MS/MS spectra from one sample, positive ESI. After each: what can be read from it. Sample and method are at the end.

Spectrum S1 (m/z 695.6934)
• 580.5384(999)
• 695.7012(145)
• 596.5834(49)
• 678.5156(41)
Likely inorganic or metal-containing ion. It comes off at 8.3 min.

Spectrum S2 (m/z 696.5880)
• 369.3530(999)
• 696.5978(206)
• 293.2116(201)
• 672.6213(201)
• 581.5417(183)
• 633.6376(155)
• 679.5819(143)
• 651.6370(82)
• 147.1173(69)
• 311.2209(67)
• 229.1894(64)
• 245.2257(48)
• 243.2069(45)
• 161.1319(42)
C45H78NO4+; most likely C45H74O4 as [M+NH4]+. No structure assigned. Likely class: Steroids and steroid derivatives. This scan alone may not settle the call. It comes off at 8.9 min.
Peak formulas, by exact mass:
- 696.5978 C45H78NO4+ precursor
- 369.3530 C27H45+
- 311.2209 C18H31O4+
- 293.2116 C18H29O3+
- 245.2257 C18H29+
- 161.1319 C12H17+
- 147.1173 C11H15+

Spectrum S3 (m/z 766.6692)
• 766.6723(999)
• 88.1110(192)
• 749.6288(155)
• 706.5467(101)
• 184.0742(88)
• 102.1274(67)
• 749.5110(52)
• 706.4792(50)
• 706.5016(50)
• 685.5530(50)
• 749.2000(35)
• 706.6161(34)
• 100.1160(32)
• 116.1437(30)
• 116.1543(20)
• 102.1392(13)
Fragments with one fitting formula: 116.1437 C7H18N+, 102.1274 C6H16N+. Formula: undetermined. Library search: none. It comes off at 8.9 min.

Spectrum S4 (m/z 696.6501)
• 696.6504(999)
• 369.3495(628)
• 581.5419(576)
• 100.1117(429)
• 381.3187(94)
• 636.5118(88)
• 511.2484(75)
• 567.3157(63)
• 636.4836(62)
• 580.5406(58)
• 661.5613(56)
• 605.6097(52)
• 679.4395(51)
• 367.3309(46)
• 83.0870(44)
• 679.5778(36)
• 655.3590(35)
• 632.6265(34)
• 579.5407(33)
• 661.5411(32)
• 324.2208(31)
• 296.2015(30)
Ion formula probably C43H86NO5+. It comes off at 8.5 min.

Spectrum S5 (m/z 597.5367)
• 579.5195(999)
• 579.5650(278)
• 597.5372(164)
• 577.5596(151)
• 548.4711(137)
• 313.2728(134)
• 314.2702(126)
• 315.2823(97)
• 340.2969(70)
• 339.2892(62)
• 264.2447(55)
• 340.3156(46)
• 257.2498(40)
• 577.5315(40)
Ion formula C37H71O5+; adduct and structure open. The selected precursor is its M+2 isotope peak. It comes off at 8.1 min.

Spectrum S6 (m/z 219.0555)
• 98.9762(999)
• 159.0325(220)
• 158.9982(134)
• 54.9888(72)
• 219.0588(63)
Likely metal adduct ion. It comes off at 8.0 min.

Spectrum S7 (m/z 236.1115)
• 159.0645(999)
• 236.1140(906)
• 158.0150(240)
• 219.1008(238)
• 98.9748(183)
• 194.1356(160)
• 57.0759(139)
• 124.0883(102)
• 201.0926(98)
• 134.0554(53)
Likely triacetin, CC(=O)OCC(COC(C)=O)OC(C)=O or a close isomer (C9H14O6, [M+NH4]+). It comes off at 8.8 min.
Peak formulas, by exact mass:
- 236.1140 C9H18NO6+ precursor
- 159.0645 C7H11O4+ (loss of C2H7NO2)
Possible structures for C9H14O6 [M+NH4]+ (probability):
- triacetin, CC(=O)OCC(COC(C)=O)OC(C)=O: 0.37
- other: 0.63

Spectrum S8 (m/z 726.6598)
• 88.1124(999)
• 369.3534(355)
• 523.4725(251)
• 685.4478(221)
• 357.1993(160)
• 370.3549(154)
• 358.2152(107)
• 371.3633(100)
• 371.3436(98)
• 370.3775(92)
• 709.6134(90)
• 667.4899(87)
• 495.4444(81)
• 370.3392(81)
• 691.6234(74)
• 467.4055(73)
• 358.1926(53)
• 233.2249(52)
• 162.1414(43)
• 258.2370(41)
Ion formula probably C44H88NO6+. Likely class: Glycerolipids. It comes off at 8.8 min.
Peak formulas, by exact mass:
- 691.6234 C44H83O5+ (loss of H2O + NH3)
- 523.4725 C33H63O4+
- 369.3534 C27H45+

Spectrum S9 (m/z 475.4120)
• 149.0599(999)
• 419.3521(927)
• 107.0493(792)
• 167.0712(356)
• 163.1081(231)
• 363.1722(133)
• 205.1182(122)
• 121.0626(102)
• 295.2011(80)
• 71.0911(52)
Tentatively octadecyl 3-(3-tert-butyl-4-hydroxyphenyl)propanoate, CCCCCCCCCCCCCCCCCCOC(=O)CCc1ccc(O)c(C(C)(C)C)c1 or a related isomer (C31H54O3, [M+H]+). Likely class: Fatty Acyls. It comes off at 8.3 min.
Peak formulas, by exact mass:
- 419.3521 C27H47O3+ (loss of C4H8)
- 167.0712 C9H11O3+
- 149.0599 C9H9O2+
- 107.0493 C7H7O+
Possible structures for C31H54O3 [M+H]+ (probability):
- octadecyl 3-(3-tert-butyl-4-hydroxyphenyl)propanoate, CCCCCCCCCCCCCCCCCCOC(=O)CCc1ccc(O)c(C(C)(C)C)c1: 0.58
- tetradecyl 3-(3,5-ditert-butyl-4-hydroxyphenyl)propanoate, CCCCCCCCCCCCCCOC(=O)CCc1cc(C(C)(C)C)c(O)c(C(C)(C)C)c1: 0.06
- octadecan-2-yl 3-(3-tert-butyl-4-hydroxyphenyl)propanoate, CCCCCCCCCCCCCCCCC(C)OC(=O)CCc1ccc(O)c(C(C)(C)C)c1: 0.04
- octadecyl 3-(2-tert-butyl-4-hydroxyphenyl)propanoate, CCCCCCCCCCCCCCCCCCOC(=O)CCc1ccc(O)cc1C(C)(C)C: 0.04
- other: 0.28

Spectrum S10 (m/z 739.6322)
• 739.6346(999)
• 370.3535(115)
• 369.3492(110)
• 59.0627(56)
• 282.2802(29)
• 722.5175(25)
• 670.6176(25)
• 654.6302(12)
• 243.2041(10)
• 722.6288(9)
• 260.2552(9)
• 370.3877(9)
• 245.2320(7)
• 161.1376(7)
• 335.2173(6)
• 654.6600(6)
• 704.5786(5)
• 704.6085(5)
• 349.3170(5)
Ion formula probably C47H83N2O4+. This ion alone may not settle the call. It comes off at 8.6 min.
Peak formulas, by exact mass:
- 739.6346 C47H83N2O4+ precursor
- 654.6302 C45H82O2+•
- 369.3492 C22H45N2O2+
- 282.2802 C18H36NO+

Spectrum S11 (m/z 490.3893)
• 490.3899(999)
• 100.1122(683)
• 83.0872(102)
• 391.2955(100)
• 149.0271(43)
Ion formula probably C30H52NO4+. This scan alone may not settle the call. It comes off at 8.4 min.
Peak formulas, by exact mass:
- 490.3899 C30H52NO4+ precursor
- 100.1122 C6H14N+

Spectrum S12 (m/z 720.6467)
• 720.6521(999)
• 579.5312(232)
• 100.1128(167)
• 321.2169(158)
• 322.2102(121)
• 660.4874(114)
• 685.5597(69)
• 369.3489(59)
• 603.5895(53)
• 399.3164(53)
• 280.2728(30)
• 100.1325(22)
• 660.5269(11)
Ion formula probably C45H86NO5+. This scan alone may not settle the call. It comes off at 8.1 min.

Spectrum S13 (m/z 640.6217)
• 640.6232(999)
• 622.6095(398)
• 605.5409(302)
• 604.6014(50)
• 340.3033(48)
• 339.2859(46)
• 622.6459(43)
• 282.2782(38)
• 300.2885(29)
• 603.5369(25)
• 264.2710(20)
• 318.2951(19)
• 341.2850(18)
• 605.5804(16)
Losses from the precursor: H2O to 622.6095, 2 H2O to 604.6014. Formula: undetermined. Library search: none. It comes off at 8.3 min.

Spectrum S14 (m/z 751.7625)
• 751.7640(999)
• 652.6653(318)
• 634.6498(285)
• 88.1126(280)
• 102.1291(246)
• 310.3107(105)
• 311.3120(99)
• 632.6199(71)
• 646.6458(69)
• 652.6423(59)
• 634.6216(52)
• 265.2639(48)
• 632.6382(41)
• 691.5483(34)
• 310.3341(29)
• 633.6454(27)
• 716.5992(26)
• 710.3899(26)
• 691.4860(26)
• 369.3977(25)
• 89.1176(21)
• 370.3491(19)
Fragments with one fitting formula: 88.1126 C5H14N+. Ranked ion formulas (unconfirmed): C48H99N2O3+ (48% of fragment height). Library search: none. It comes off at 9.0 min.

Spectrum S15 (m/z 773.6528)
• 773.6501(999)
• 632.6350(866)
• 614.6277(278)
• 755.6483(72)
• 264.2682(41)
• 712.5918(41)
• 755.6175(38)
Tentatively the lipid PE-Cer 42:1;O2 (C44H89N2O6P, [M+H]+). It comes off at 8.3 min.
Peak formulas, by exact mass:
- 773.6501 C44H90N2O6P+ precursor
- 632.6350 C42H82NO2+ (loss of C2H8NO4P)
- 264.2682 C18H34N+

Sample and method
Species named by the depositors: Homo sapiens
Dataset: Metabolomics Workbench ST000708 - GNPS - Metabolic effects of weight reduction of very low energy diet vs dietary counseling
